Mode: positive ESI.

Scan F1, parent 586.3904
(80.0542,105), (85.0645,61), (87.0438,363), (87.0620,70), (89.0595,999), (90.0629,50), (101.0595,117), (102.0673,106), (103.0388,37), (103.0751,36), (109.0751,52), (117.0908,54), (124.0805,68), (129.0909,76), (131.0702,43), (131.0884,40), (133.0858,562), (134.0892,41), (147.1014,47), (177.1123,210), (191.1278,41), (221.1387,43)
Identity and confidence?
By mass alone: 89.0595 C4H9O2+, 87.0438 C4H7O2+. No confident formula. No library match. Eluted at 8.4 min.

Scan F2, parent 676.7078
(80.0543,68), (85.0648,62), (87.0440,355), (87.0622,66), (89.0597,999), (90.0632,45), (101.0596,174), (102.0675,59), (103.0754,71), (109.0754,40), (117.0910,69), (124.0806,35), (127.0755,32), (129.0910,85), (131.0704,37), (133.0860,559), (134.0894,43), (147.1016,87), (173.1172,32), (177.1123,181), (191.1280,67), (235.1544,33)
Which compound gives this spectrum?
By mass alone: 147.1016 C7H15O3+, 133.0860 C6H13O3+, 129.0910 C7H13O2+, 117.0910 C6H13O2+, 103.0754 C5H11O2+, 101.0596 C5H9O2+, 89.0597 C4H9O2+, 87.0440 C4H7O2+, 85.0648 C5H9O+. No confident formula. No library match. Eluted at 9.3 min.

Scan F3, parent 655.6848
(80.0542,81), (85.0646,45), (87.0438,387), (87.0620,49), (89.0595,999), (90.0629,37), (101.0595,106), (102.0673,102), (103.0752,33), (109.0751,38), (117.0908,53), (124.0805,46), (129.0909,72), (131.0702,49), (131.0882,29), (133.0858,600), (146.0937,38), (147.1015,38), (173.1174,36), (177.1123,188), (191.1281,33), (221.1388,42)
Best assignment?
By mass alone: 133.0858 C6H13O3+, 89.0595 C4H9O2+, 87.0438 C4H7O2+. No confident formula. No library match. Eluted at 8.5 min.

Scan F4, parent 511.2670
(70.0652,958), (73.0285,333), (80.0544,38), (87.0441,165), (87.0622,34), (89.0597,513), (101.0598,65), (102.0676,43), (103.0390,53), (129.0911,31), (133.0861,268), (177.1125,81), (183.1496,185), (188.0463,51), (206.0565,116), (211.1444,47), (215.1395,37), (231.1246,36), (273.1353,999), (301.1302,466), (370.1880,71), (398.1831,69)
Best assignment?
Best ion formula, uncertain: C26H35N6O5+. (p = 0.57). Eluted at 8.4 min.
Assigned peaks: 70.0652 = C4H8N+; 73.0285 = C3H5O2+; 87.0441 = C4H7O2+; 101.0598 = C5H9O2+; 103.0390 = C4H7O3+; 183.1496 = C10H19N2O+; 188.0463 = C9H6N3O2+; 206.0565 = C9H8N3O3+; 211.1444 = C11H19N2O2+; 273.1353 = C14H17N4O2+; 301.1302 = C15H17N4O3+; 370.1880 = C19H24N5O3+; 398.1831 = C20H24N5O4+

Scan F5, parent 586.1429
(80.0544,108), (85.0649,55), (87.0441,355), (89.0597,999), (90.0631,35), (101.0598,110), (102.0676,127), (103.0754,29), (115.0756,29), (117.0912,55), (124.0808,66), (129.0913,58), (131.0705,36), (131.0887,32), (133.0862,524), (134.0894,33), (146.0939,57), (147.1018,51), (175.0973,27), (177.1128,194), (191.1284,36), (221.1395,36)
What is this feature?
Formula candidates: C24H28NO16+, score 0.55. Top candidate: [M+NH4]+ of C24H24O16. Under C24H28NO16+: main product ions: 177.1128 C8H17O4+, 147.1018 C7H15O3+, 133.0862 C6H13O3+, 129.0913 C7H13O2+, 117.0912 C6H13O2+, 101.0598 C5H9O2+, 89.0597 C4H9O2+, 87.0441 C4H7O2+, 85.0649 C5H9O+. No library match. Eluted at 8.5 min.

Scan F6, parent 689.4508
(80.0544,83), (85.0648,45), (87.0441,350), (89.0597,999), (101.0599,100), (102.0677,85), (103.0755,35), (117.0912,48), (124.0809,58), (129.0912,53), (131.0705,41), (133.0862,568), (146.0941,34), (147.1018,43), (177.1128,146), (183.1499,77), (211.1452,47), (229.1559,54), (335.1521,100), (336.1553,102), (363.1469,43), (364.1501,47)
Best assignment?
By mass alone: 133.0862 C6H13O3+, 129.0912 C7H13O2+, 101.0599 C5H9O2+, 89.0597 C4H9O2+, 87.0441 C4H7O2+. No confident formula. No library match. Eluted at 8.2 min.

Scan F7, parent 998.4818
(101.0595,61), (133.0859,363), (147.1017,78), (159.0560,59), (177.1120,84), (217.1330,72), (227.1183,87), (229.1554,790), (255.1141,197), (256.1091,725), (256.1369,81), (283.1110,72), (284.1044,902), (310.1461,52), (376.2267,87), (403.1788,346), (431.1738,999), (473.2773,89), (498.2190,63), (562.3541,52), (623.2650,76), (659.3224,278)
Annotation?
By mass alone: 147.1017 C7H15O3+, 133.0859 C6H13O3+. No confident formula. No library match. Eluted at 9.7 min.

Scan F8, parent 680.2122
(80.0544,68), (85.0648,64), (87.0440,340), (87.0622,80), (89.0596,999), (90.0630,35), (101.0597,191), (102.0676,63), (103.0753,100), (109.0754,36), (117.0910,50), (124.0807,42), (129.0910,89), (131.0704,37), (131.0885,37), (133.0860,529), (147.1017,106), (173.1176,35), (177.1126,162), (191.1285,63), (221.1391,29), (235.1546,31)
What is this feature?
By mass alone: 147.1017 C7H15O3+, 133.0860 C6H13O3+, 129.0910 C7H13O2+, 103.0753 C5H11O2+, 101.0597 C5H9O2+, 89.0596 C4H9O2+, 87.0440 C4H7O2+, 85.0648 C5H9O+. No confident formula. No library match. Eluted at 9.5 min.

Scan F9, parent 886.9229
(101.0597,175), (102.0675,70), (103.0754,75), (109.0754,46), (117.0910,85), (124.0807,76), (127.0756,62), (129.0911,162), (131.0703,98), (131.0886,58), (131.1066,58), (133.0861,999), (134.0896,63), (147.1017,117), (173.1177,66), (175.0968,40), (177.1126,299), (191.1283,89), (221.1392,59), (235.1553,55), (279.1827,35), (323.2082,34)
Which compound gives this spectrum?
By mass alone: 173.1177 C9H17O3+, 147.1017 C7H15O3+, 133.0861 C6H13O3+, 131.1066 C7H15O2+, 131.0703 C6H11O3+, 129.0911 C7H13O2+, 127.0756 C7H11O2+, 117.0910 C6H13O2+, 103.0754 C5H11O2+, 101.0597 C5H9O2+. No confident formula. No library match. Eluted at 9.1 min.

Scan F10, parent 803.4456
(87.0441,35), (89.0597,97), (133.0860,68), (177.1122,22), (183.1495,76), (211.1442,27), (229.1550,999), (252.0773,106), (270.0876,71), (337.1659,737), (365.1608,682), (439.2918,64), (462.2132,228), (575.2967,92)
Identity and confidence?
By mass alone: 133.0860 C6H13O3+, 89.0597 C4H9O2+. No confident formula. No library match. Eluted at 9.5 min.

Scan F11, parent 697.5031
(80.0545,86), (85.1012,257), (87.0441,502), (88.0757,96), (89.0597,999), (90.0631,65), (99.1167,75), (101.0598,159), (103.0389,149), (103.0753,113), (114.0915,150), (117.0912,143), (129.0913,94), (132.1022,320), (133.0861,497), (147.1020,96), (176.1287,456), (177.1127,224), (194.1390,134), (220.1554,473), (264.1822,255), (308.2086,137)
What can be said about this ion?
By mass alone: 147.1020 C7H15O3+, 133.0861 C6H13O3+, 132.1022 C6H14NO2+, 129.0913 C7H13O2+, 117.0912 C6H13O2+, 114.0915 C6H12NO+, 103.0753 C5H11O2+, 103.0389 C4H7O3+, 101.0598 C5H9O2+, 99.1167 C7H15+, 89.0597 C4H9O2+, 88.0757 C4H10NO+, 87.0441 C4H7O2+, 85.1012 C6H13+. No confident formula. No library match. Eluted at 9.7 min.

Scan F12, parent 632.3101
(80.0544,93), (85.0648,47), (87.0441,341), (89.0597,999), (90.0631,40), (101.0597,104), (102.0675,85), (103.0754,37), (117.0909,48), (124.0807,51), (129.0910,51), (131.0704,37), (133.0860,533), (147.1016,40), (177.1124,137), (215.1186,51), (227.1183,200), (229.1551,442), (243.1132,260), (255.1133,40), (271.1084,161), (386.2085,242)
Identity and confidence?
By mass alone: 133.0860 C6H13O3+, 129.0910 C7H13O2+, 101.0597 C5H9O2+, 89.0597 C4H9O2+, 87.0441 C4H7O2+. No confident formula. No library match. Eluted at 8.3 min.

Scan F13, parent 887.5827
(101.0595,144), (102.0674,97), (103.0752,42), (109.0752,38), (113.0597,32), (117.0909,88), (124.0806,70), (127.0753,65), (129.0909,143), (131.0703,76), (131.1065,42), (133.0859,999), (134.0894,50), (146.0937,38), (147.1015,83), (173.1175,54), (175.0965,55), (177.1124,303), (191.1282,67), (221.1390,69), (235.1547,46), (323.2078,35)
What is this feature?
By mass alone: 173.1175 C9H17O3+, 147.1015 C7H15O3+, 133.0859 C6H13O3+, 131.0703 C6H11O3+, 129.0909 C7H13O2+, 127.0753 C7H11O2+, 117.0909 C6H13O2+. No confident formula. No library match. Eluted at 8.7 min.

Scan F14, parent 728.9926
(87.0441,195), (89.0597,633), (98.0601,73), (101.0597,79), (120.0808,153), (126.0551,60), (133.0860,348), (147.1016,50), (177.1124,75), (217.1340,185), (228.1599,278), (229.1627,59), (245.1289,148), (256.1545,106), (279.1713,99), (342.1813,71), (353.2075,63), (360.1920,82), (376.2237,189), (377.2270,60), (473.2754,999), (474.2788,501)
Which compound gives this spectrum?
By mass alone: 133.0860 C6H13O3+, 126.0551 C6H8NO2+, 120.0808 C8H10N+, 101.0597 C5H9O2+, 98.0601 C5H8NO+, 89.0597 C4H9O2+, 87.0441 C4H7O2+. No confident formula. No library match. Eluted at 8.2 min.

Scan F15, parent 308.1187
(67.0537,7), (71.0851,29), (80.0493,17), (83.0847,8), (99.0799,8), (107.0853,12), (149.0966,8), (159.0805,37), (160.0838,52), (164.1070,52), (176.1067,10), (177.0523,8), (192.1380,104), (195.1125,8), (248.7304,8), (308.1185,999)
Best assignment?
By mass alone: 107.0853 C8H11+, 80.0493 C5H6N+, 71.0851 C5H11+, 67.0537 C5H7+. No confident formula. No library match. Eluted at 9.7 min.

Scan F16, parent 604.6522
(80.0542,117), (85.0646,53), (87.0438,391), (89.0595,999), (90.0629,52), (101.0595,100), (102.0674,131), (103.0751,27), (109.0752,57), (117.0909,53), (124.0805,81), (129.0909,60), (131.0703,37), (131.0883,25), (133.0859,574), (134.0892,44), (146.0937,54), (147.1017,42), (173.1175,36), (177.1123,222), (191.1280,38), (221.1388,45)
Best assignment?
By mass alone: 133.0859 C6H13O3+, 129.0909 C7H13O2+, 117.0909 C6H13O2+, 89.0595 C4H9O2+, 87.0438 C4H7O2+. No confident formula. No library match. Eluted at 8.3 min.

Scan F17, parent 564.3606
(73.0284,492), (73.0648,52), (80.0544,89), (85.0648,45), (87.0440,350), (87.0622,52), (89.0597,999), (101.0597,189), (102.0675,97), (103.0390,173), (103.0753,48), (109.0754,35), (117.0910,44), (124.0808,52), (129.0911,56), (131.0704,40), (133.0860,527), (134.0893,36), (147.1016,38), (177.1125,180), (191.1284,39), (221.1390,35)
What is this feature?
Likely dodecaethylene glycol, OCCOCCOCCOCCOCCOCCOCCOCCOCCOCCOCCOCCO (C24H50O13, [M+NH4]+). (p = 0.75). Eluted at 8.4 min.
Assigned peaks: 73.0284 = C3H5O2+; 73.0648 = C4H9O+; 85.0648 = C5H9O+; 87.0440 = C4H7O2+; 89.0597 = C4H9O2+ (piece *CCOCCO); 101.0597 = C5H9O2+; 103.0390 = C4H7O3+; 103.0753 = C5H11O2+; 117.0910 = C6H13O2+; 129.0911 = C7H13O2+; 131.0704 = C6H11O3+; 133.0860 = C6H13O3+ (piece *CCOCCOCCO); 177.1125 = C8H17O4+ (piece *CCOCCOCCOCCO)
Possible structures for C24H50O13 [M+NH4]+ (probability): 0.75 dodecaethylene glycol, OCCOCCOCCOCCOCCOCCOCCOCCOCCOCCOCCOCCO; 0.25 not listed

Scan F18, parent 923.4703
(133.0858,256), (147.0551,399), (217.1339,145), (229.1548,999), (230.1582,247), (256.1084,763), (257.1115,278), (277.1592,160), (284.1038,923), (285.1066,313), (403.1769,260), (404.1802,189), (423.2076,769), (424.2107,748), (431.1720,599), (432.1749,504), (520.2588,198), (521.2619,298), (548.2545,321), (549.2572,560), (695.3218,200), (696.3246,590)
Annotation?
No confident formula. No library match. Eluted at 9.6 min.

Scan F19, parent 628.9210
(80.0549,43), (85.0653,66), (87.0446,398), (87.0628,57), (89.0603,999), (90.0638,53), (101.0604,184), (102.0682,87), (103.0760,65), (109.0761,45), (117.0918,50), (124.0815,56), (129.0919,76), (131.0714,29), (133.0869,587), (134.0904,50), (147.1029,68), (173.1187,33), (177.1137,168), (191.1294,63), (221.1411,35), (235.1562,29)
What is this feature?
By mass alone: 117.0918 C6H13O2+, 103.0760 C5H11O2+, 101.0604 C5H9O2+, 89.0603 C4H9O2+, 87.0446 C4H7O2+, 85.0653 C5H9O+. No confident formula. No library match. Eluted at 9.0 min.

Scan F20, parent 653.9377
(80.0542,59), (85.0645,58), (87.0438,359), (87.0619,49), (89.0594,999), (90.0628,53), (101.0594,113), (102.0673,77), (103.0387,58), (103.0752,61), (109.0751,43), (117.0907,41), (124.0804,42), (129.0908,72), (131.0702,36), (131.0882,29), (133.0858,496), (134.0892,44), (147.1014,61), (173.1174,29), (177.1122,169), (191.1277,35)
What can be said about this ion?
By mass alone: 103.0387 C4H7O3+, 89.0594 C4H9O2+, 87.0438 C4H7O2+. No confident formula. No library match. Eluted at 8.2 min.

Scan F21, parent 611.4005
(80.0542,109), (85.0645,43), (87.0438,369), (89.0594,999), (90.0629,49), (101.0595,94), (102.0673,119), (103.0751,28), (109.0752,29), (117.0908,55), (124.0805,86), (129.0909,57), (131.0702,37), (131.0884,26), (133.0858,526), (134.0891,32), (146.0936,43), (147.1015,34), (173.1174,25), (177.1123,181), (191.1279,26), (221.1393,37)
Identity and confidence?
By mass alone: 133.0858 C6H13O3+, 89.0594 C4H9O2+, 87.0438 C4H7O2+. Formula candidates: C30H59O12+, score 0.47. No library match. Eluted at 8.3 min.

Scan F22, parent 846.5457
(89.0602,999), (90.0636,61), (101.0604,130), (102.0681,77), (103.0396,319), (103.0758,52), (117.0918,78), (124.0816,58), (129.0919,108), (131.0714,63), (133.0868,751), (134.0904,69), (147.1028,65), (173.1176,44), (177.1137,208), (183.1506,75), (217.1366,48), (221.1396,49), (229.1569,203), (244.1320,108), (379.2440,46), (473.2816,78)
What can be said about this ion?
By mass alone: 117.0918 C6H13O2+, 103.0758 C5H11O2+, 103.0396 C4H7O3+, 101.0604 C5H9O2+, 89.0602 C4H9O2+. No confident formula. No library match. Eluted at 8.4 min.

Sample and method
Sample origin: Escherichia coli
Mass spectrometer: Orbitrap ID-X
Extract: XAD resin
Medium: LB
Method: Orbitrap ID-X LC-MS/MS
Project: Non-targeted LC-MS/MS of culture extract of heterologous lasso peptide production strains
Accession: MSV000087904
